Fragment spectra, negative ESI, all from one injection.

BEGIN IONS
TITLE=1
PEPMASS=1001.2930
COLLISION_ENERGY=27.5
99.0088 6 C4H3O3-
123.0090 4
141.0195 53 C6H5O4-
254.0948 5
287.0563 17 C15H11O6-
298.1201 11
342.1107 12 C19H18O6-•
375.1449 100 C20H23O7-
463.0887 29 C21H19O12-
537.1982 94
END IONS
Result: Tentative composition C47H53O24-. Estimated probability 0.63.

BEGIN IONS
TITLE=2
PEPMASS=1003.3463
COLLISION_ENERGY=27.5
71.0139 15 C3H3O2-
85.0295 16 C4H5O2-
101.0246 7 C4H5O3-
113.0247 21 C5H5O3-
175.0249 8 C6H7O6-
284.0328 69 C15H8O6-•
299.0563 51 C16H11O6-
475.0885 21
483.2605 7
527.2501 100
END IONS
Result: Tentative composition C49H55N4O19-. Estimated probability 0.58.

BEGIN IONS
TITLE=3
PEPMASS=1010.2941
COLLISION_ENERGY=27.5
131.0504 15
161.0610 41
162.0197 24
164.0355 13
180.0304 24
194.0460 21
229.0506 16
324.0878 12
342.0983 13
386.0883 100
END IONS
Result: No confident formula. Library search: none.

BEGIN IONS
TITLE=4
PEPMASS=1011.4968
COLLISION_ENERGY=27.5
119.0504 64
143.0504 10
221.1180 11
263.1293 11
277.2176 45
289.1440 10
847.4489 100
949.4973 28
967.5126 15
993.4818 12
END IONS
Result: No confident formula. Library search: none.

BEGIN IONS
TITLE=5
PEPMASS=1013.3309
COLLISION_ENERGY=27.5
149.0246 10 C8H5O3-
163.0402 10 C9H7O3-
191.0351 17 C10H7O4-
281.0819 15 C17H13O4-
323.0926 100 C19H15O5-
353.1031 42 C20H17O6-
365.1030 29 C21H17O6-
395.1137 12 C22H19O7-
443.1349 48 C23H23O9-
473.1463 13 C24H25O10-
END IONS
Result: Tentative composition C49H57O23-. Estimated probability 0.58.

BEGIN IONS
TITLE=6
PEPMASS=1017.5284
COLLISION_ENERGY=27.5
71.0139 37 C3H3O2-
89.0245 41 C3H5O3-
101.0245 45 C4H5O3-
113.0246 31 C5H5O3-
119.0352 38 C4H7O4-
161.0459 26 C6H9O5-
179.0563 49 C6H11O6-
221.0671 19 C8H13O7-
471.3484 100 C30H47O4-
957.5058 30 C48H77O19- (loss of C2H4O2)
END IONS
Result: [M+CH3COO]- of C48H78O19; a weak lead is 3-Glu(1-2)Glu-28-Glu Hederagenin (NMR), CC1(C)CCC2(C(=O)OC3OC(CO)C(O)C(O)C3O)CCC3(C)C(=CCC4C5(C)CCC(OC6OC(CO)C(O)C(O)C6OC6OC(CO)C(O)C(O)C6O)C(C)(CO)C5CCC43C)C2C1 or something close to it. Estimated probability 0.54.

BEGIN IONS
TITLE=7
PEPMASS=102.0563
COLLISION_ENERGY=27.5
57.0345 71 C3H5O- (loss of CH3NO)
59.0139 27 C2H3O2- (loss of C2H5N)
61.0043 2
73.0295 2
84.0456 17 C4H6NO- (loss of H2O)
85.0296 28 C4H5O2- (loss of NH3)
102.0562 100 precursor
END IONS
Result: [M-H]- of C4H9NO2; best candidate, uncertain: gamma-Aminobutyric acid, NCCCC(=O)O. Estimated probability 0.56.
Structure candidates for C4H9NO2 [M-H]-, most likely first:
gamma-Aminobutyric acid, NCCCC(=O)O 56%
not listed 44%

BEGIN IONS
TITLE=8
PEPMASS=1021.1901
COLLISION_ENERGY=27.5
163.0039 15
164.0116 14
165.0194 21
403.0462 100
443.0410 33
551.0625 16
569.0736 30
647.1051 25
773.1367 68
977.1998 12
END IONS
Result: Precursor loses CO2 to 977.1998. No confident formula. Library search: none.

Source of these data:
Organism listed for the study: Scutellaria barbata
MS platform: Q Exactive
Project: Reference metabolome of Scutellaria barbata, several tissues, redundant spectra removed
